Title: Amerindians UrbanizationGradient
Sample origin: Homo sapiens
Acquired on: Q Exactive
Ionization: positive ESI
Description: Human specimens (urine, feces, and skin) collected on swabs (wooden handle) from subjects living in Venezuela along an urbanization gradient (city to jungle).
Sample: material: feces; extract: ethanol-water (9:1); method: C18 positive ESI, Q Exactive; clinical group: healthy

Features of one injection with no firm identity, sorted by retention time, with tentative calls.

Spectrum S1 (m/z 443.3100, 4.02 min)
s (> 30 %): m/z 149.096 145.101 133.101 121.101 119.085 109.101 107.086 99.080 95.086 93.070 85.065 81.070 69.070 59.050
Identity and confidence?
Ranked ion formulas (unconfirmed): C23H43N2O6+ (score 0.16, explains 96%). Small ions: 109.101 C8H13+, 107.086 C8H11+, 95.086 C7H11+, 93.070 C7H9+, 81.070 C6H9+.

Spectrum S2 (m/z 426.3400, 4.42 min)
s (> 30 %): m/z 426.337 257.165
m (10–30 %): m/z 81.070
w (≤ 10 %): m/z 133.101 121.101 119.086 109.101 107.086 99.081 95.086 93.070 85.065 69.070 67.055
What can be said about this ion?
Small ions: 109.101 C8H13+, 107.086 C8H11+, 95.086 C7H11+, 93.070 C7H9+, 81.070 C6H9+.

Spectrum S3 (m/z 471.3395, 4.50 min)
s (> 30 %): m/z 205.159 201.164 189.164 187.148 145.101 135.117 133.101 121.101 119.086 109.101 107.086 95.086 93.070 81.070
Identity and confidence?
Small ions: 119.086 C9H11+, 109.101 C8H13+, 107.086 C8H11+, 95.086 C7H11+, 81.070 C6H9+.

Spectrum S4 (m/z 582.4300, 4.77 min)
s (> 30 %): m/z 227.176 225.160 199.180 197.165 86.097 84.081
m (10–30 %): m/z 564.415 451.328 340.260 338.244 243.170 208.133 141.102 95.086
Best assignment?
Small ions: 95.086 C7H11+, 86.097 C5H12N+, 84.081 C5H10N+. Often a marker: 86.097 (leucine or isoleucine immonium), 84.081 (lysine or pipecolate immonium); isomers are possible.

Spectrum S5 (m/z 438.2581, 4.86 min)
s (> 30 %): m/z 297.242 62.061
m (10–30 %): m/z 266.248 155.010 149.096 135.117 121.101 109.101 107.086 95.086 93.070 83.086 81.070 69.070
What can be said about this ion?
Assigned ions: 297.242 C18H33O3+, 109.101 C8H13+, 107.086 C8H11+, 95.086 C7H11+, 81.070 C6H9+, 62.061 C2H8NO+. Tentatively the lipid LPE 15:1 (C20H40NO7P, [M+H]+). Estimated probability 0.57.

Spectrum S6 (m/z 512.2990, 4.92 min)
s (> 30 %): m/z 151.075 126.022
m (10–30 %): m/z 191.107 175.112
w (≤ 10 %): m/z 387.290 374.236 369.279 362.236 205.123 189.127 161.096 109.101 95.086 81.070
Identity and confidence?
Assigned ions: 191.107 C12H15O2+, 151.075 C9H11O2+, 126.022 C2H8NO3S+. Ion C27H46NO6S+, likely [M+H]+ of C27H45NO6S; structure open. Estimated probability 0.82.
Structure candidates for C27H45NO6S [M+H]+, most likely first: 0.17 Cc1c(O)cc2c(c1C)OC(C)(CCCC(C)CCCC(C)CCC(=O)NCCS(=O)(=O)O)CC2 (in silico); 0.83 something else

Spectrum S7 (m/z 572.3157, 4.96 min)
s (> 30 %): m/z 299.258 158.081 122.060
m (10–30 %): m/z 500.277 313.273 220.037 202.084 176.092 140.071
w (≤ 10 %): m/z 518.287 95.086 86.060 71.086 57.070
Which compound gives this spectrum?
Small ions: 95.086 C7H11+, 86.060 C4H8NO+, 71.086 C5H11+, 57.070 C4H9+.

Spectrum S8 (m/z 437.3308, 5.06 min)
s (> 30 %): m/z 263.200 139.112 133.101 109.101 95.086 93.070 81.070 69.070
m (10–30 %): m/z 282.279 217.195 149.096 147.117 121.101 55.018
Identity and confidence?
Small ions: 109.101 C8H13+, 95.086 C7H11+, 93.070 C7H9+, 81.070 C6H9+, 69.070 C5H9+.
